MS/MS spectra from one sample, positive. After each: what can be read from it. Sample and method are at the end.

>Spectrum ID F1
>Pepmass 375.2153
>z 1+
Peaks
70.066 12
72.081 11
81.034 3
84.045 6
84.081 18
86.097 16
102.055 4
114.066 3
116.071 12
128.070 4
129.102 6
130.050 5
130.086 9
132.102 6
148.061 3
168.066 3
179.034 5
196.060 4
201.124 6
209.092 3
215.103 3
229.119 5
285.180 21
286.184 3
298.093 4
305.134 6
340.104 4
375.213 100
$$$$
Low-mass fragments fit 130.050 C5H8NO3+, 116.071 C5H10NO2+, 102.055 C4H8NO2+, 86.097 C5H12N+, 84.081 C5H10N+, 84.045 C4H6NO+, 72.081 C4H10N+, 70.066 C4H8N+. Often a marker: 86.097 (leucine or isoleucine immonium), 84.081 (lysine or pipecolate immonium), 84.045 (glutamate or glutamine fragment); isomers are possible. It comes off at 0.4 min.

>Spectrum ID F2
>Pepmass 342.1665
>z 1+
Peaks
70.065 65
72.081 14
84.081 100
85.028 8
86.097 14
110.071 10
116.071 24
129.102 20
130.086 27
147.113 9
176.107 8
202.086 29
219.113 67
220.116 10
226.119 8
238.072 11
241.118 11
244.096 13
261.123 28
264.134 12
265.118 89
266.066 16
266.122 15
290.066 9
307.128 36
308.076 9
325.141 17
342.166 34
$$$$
Likely metal adduct ion. Confidence 0.58. It comes off at 0.4 min.

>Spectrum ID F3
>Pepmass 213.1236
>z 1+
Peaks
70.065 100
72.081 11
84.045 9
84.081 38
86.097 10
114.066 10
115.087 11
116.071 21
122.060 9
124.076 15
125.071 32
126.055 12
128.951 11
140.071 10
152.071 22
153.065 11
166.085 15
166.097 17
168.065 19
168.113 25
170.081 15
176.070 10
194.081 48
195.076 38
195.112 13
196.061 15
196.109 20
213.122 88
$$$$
Ion formula probably C10H17N2O3+. Likely class: Carboxylic acids and derivatives. Possibly formed in the source. Confidence 0.70. It comes off at 0.4 min.
Assigned peaks: 70.065 C4H8N+; 72.081 C4H10N+; 84.045 C4H6NO+; 84.081 C5H10N+; 86.097 C5H12N+; 115.087 C5H11N2O+ (C5H6O2 lost); 116.071 C5H10NO2+ (C5H7NO lost); 122.060 C7H8NO+ (C3H9NO2 lost); 124.076 C7H10NO+ (C3H7NO2 lost); 125.071 C6H9N2O+ (C4H8O2 lost); 126.055 C6H8NO2+ (C4H9NO lost); 140.071 C7H10NO2+ (C3H7NO lost); 152.071 C8H10NO2+ (C2H7NO lost); 153.065 C7H9N2O2+ (C3H8O lost); 166.085 C9H12NO2+ (CH5NO lost); 168.065 C8H10NO3+ (C2H7N lost); 170.081 C8H12NO3+ (C2H5N lost); 195.112 C10H15N2O2+ (H2O lost); 213.122 precursor

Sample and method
Source: Mus musculus
Mass spectrometer: Q Exactive
Study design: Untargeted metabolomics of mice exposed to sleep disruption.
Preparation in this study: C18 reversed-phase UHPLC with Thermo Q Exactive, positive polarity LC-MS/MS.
Treatment: sleep disruption (group not specified)
Method: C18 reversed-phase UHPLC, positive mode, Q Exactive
Strain: C57BL/6N
Data set: ONR MouseStudy
Tags: Sleep disruption
